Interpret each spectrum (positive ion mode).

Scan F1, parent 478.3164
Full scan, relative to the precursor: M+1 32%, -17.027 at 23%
64.9834 / 8 | 87.8655 / 8 | 88.1130 / 15 |
99.9542 / 8 | 135.0804 / 44 = C9H11O+ | 209.1171 / 100 = C12H17O3+ |
250.9170 / 9 | 251.1643 / 20 = C15H23O3+
Tentatively CC(C)OCC(O)COc1ccc(C(C)(C)c2ccc(OCC(O)COC(C)C)cc2)cc1 or a related isomer (C27H40O6, [M+NH4]+). Confidence 0.51. Retention 232 s.
Chance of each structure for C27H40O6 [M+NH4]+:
  CC(C)OCC(O)COc1ccc(C(C)(C)c2ccc(OCC(O)COC(C)C)cc2)cc1 0.41
  not listed 0.59

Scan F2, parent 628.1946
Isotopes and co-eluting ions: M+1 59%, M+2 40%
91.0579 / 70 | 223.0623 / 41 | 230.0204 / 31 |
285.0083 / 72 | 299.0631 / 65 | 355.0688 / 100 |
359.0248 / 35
Reads as siloxane background ion. Confidence 0.95. Retention 241 s.

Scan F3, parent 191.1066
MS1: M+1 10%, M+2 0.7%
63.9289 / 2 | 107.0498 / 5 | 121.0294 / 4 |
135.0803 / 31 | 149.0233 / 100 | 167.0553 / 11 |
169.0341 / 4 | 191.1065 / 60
Composition C12H15O2+; not identified further. Another ion of the same compound would help confirm this. Some main peaks are unassigned, so the spectrum may be mixed. Retention 244 s.

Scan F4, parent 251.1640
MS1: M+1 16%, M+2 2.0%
75.0447 / 42 = C3H7O2+ (loss of C12H16O) | 117.0909 / 15 = C6H13O2+ (loss of C9H10O) | 135.0805 / 100 = C9H11O+ (loss of C6H12O2) |
149.0234 / 41 | 167.0555 / 65 | 183.0790 / 14 |
202.1824 / 12 | 209.7926 / 14
Best ion formula, uncertain: C15H23O3+. Confidence 0.76. Retention 239 s.

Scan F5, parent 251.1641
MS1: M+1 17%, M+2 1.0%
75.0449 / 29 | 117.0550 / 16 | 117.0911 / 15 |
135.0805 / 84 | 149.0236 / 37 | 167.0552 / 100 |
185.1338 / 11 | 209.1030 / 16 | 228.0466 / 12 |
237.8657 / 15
Best ion formula, uncertain: C15H23O3+. Some main peaks are unassigned, so the spectrum may be mixed. Retention 230 s.

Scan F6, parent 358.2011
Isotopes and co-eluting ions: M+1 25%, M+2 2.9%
96.0832 / 5 | 135.0806 / 19 = C9H11O+ | 161.0961 / 23 = C11H13O+ (loss of C10H15NO3) |
185.0114 / 5 | 191.1065 / 100 = C12H15O2+ (loss of C9H13NO2) | 224.9183 / 6 |
254.0755 / 5 | 271.0788 / 7 | 337.6712 / 6
Likely Bisphenol A diglycidyl ether, CC(C)(c1ccc(OCC2CO2)cc1)c1ccc(OCC2CO2)cc1 (C21H24O4, [M+NH4]+). Confidence 0.88. Retention 238 s.
Chance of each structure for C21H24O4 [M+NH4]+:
  Bisphenol A diglycidyl ether, CC(C)(c1ccc(OCC2CO2)cc1)c1ccc(OCC2CO2)cc1 0.88
  not listed 0.12

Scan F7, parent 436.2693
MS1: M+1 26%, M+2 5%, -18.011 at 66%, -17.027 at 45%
84.8734 / 3 | 117.0549 / 6 = C5H9O3+ | 135.0804 / 38 = C9H11O+ |
185.0528 / 4 | 209.1172 / 100 = C12H17O3+ | 251.1629 / 5 |
308.2490 / 4 | 377.9461 / 4 | 409.9200 / 4
Likely CC(C)OCC(O)COc1ccc(C(C)(C)c2ccc(OCC(O)CO)cc2)cc1 (C24H34O6, [M+NH4]+). Likely class: Benzene and substituted derivatives. Confidence 0.78. Retention 234 s.
Chance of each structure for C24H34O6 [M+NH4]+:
  CC(C)OCC(O)COc1ccc(C(C)(C)c2ccc(OCC(O)CO)cc2)cc1 0.78
  not listed 0.22

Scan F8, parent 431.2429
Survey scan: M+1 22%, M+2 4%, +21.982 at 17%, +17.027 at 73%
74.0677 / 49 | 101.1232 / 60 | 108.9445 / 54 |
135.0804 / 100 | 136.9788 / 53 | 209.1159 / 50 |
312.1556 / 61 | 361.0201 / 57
Composition C25H35O6+; not identified further. This scan alone may not settle the call. Some main peaks are unassigned, so the spectrum may be mixed. Retention 232 s.

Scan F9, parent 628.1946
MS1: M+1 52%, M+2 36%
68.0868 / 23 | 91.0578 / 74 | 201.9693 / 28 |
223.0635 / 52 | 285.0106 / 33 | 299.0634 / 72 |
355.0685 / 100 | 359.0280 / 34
Reads as siloxane background ion. Confidence 0.95. Retention 232 s.

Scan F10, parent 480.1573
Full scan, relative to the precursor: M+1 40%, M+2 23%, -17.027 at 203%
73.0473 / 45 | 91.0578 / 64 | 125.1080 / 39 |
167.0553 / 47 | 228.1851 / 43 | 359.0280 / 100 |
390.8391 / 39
Reads as siloxane background ion. Confidence 0.95. Retention 240 s.

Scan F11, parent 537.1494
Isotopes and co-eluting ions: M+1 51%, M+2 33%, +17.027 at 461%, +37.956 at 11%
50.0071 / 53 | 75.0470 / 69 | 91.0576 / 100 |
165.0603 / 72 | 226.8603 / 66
Reads as siloxane background ion. This scan alone may not settle the call. Confidence 0.93. Retention 239 s.

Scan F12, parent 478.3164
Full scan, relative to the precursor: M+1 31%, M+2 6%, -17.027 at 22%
66.0017 / 8 | 74.0999 / 7 | 88.1128 / 10 |
135.0803 / 49 = C9H11O+ | 209.1172 / 100 = C12H17O3+ | 251.1641 / 16 = C15H23O3+ |
257.1887 / 9 | 364.2092 / 10
Tentatively CC(C)OCC(O)COc1ccc(C(C)(C)c2ccc(OCC(O)COC(C)C)cc2)cc1 or a related isomer (C27H40O6, [M+NH4]+). Confidence 0.51. Retention 241 s.
Chance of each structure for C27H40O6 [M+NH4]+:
  CC(C)OCC(O)COc1ccc(C(C)(C)c2ccc(OCC(O)COC(C)C)cc2)cc1 0.41
  not listed 0.59

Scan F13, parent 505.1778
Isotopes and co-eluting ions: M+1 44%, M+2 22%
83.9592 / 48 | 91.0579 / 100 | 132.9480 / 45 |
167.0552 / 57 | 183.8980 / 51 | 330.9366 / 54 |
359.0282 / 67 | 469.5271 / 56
Reads as siloxane background ion. This scan alone may not settle the call. Confidence 0.93. Retention 241 s.

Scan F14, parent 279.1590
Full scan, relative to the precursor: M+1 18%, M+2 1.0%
70.9059 / 3 | 71.0863 / 5 = C5H11+ | 98.9755 / 4 |
116.9861 / 9 | 134.9965 / 8 | 149.0234 / 100 = C8H5O3+ (loss of C8H18O) |
167.0341 / 7 = C8H7O4+ (loss of C8H16) | 176.9830 / 4 | 177.0423 / 4 |
226.7427 / 4
Tentatively MEHP, CCCCC(CC)COC(=O)c1ccccc1C(=O)O (C16H22O4, [M+H]+). Confidence 0.54. Retention 233 s.
Chance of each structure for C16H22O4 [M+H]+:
  MEHP, CCCCC(CC)COC(=O)c1ccccc1C(=O)O 0.54
  Dibutyl phthalate, CCCCOC(=O)c1ccccc1C(=O)OCCCC 0.08
  Octyl hydrogen phthalate, CCCCCCCCOC(=O)c1ccccc1C(=O)O 0.06
  Diisobutyl phthalate, CC(C)COC(=O)c1ccccc1C(=O)OCC(C)C 0.04
  not listed 0.28

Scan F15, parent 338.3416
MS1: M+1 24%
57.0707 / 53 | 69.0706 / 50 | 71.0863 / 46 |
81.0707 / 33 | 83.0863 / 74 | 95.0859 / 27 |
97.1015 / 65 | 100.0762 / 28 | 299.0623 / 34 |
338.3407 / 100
No confident formula. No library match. Retention 245 s.

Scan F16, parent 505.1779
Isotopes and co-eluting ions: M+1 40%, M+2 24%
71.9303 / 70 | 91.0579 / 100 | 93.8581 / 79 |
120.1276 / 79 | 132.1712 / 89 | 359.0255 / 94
Reads as siloxane background ion. This scan alone may not settle the call. Confidence 0.93. Retention 232 s.

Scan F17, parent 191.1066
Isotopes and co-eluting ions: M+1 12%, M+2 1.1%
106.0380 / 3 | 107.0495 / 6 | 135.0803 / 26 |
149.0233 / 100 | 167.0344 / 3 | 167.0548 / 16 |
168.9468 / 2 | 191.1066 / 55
Composition C12H15O2+; not identified further. Another ion of the same compound would help confirm this. Some main peaks are unassigned, so the spectrum may be mixed. Retention 235 s.

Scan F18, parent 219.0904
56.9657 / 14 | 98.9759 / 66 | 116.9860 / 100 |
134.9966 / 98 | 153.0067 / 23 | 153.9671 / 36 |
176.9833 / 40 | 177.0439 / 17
Probably not a sample metabolite as such: calcium adduct ion, CaC8H19O4+. Confidence 0.91. The spectrum may be mixed. Retention 243 s.

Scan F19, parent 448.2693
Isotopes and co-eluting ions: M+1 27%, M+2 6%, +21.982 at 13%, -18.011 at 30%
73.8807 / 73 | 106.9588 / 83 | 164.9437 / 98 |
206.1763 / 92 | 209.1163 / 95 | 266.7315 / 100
Best ion formula, uncertain: C25H38NO6+. Some main peaks are unassigned, so the spectrum may be mixed. Retention 236 s.

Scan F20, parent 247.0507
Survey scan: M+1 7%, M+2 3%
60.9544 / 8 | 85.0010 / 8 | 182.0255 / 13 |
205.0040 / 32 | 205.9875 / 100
Reads as inorganic or metal-containing ion. This scan alone may not settle the call. Confidence 0.78. Retention 238 s.

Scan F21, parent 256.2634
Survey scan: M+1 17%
50.9423 / 2 | 51.9779 / 2 | 71.0931 / 3 |
74.0603 / 3 = C3H8NO+ (loss of C13H26) | 88.0761 / 7 = C4H10NO+ (loss of C12H24) | 102.0916 / 7 = C5H12NO+ (loss of C11H22) |
194.0098 / 3 | 256.2632 / 100 = C16H34NO+ precursor
Tentatively Palmitamide, CCCCCCCCCCCCCCCC(N)=O or a related isomer (C16H33NO, [M+H]+). Confidence 0.52. Retention 237 s.
Chance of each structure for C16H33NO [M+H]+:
  Palmitamide, CCCCCCCCCCCCCCCC(N)=O 0.52
  not listed 0.48

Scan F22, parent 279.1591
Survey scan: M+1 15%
57.0707 / 6 = C4H9+ | 93.0801 / 4 | 98.9760 / 10 |
116.9866 / 10 | 134.9969 / 8 | 149.0235 / 100 = C8H5O3+ (loss of C8H18O) |
177.0447 / 5 | 195.0545 / 5
Tentatively MEHP, CCCCC(CC)COC(=O)c1ccccc1C(=O)O (C16H22O4, [M+H]+). Likely class: Benzene and substituted derivatives. Confidence 0.55. Retention 242 s.
Chance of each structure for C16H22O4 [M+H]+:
  MEHP, CCCCC(CC)COC(=O)c1ccccc1C(=O)O 0.55
  Dibutyl phthalate, CCCCOC(=O)c1ccccc1C(=O)OCCCC 0.08
  Octyl hydrogen phthalate, CCCCCCCCOC(=O)c1ccccc1C(=O)O 0.06
  Diisobutyl phthalate, CC(C)COC(=O)c1ccccc1C(=O)OCC(C)C 0.04
  not listed 0.27

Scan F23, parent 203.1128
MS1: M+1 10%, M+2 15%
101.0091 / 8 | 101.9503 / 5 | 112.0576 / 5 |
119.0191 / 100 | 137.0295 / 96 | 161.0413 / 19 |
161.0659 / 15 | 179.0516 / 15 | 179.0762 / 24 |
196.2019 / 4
Probably not a sample metabolite as such: magnesium adduct ion, MgC8H19O4+. Confidence 0.80. Retention 231 s.

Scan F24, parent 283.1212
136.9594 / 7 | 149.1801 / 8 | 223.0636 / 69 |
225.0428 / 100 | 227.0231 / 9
Reads as siloxane background ion. Confidence 0.95. Retention 245 s.

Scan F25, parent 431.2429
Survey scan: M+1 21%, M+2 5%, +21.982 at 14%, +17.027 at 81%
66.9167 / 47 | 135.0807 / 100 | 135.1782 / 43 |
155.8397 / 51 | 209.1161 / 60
Composition C25H35O6+; not identified further. This scan alone may not settle the call. Retention 241 s.

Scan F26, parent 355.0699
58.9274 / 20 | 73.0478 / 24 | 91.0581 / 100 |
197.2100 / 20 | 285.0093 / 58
Reads as siloxane background ion. This scan alone may not settle the call. Confidence 0.93. Retention 232 s.

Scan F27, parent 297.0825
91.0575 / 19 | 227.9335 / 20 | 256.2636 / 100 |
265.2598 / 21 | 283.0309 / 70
Reads as metal adduct ion. This scan alone may not settle the call. Confidence 0.75. Retention 240 s.

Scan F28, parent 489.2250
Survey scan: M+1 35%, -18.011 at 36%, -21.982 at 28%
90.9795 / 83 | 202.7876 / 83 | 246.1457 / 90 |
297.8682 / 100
Composition C28H34NaO6+; not identified further. Another ion of the same compound would help confirm this. Some main peaks are unassigned, so the spectrum may be mixed. Retention 236 s.

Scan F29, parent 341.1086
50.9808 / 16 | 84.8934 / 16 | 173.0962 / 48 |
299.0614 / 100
Reads as siloxane background ion. Confidence 0.95. Retention 233 s.

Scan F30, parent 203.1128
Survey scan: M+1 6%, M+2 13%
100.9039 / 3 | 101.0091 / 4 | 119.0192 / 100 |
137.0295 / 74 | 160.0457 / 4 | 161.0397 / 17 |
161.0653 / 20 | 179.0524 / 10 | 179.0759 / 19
Probably not a sample metabolite as such: magnesium adduct ion, MgC8H19O4+. Confidence 0.80. Retention 240 s.

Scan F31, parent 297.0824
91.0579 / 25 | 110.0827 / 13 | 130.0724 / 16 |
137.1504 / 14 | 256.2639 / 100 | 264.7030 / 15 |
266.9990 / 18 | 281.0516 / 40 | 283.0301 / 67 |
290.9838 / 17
Reads as metal adduct ion. Confidence 0.76. Retention 231 s.

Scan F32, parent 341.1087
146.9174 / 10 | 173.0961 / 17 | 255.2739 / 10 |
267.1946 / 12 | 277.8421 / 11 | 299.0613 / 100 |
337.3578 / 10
Reads as siloxane background ion. This scan alone may not settle the call. Confidence 0.93. Retention 242 s.

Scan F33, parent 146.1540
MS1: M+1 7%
58.0660 / 26 = C3H8N+ (loss of C5H12O) | 86.0971 / 45 = C5H12N+ (loss of C3H8O) | 100.1127 / 22 = C6H14N+ (loss of C2H6O) |
102.8837 / 12 | 104.1073 / 46 = C5H14NO+ (loss of C3H6) | 128.1063 / 16 |
146.1538 / 100 = C8H20NO+ precursor
C8H20NO+; most likely C8H19NO as [M+H]+. No structure assigned. Likely class: Organonitrogen compounds. Confidence 0.89. Retention 235 s.
Chance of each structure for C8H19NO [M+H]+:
  N-ethyl-N-propylpropan-1-amine oxide, CCC[N+]([O-])(CC)CCC 0.31
  CCCC[N+](C)([O-])CCC (in silico) 0.06
  not listed 0.63

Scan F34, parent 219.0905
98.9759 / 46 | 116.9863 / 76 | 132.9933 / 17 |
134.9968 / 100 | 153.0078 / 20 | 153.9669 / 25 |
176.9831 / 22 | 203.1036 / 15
Probably not a sample metabolite as such: calcium adduct ion, CaC8H19O4+. Confidence 0.91. The spectrum may be mixed. Retention 232 s.

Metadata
Source: Homo sapiens
Acquired on: Thermo Scientific Q Exactive Orbitrap
Time: 1 month after transplantation
Method: lipidomics positive mode
Material: cerebrospinal fluid
Clinical group: secondary progressive multiple sclerosis
Treatment: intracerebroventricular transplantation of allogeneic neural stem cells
Sample: time group: FU1
Project: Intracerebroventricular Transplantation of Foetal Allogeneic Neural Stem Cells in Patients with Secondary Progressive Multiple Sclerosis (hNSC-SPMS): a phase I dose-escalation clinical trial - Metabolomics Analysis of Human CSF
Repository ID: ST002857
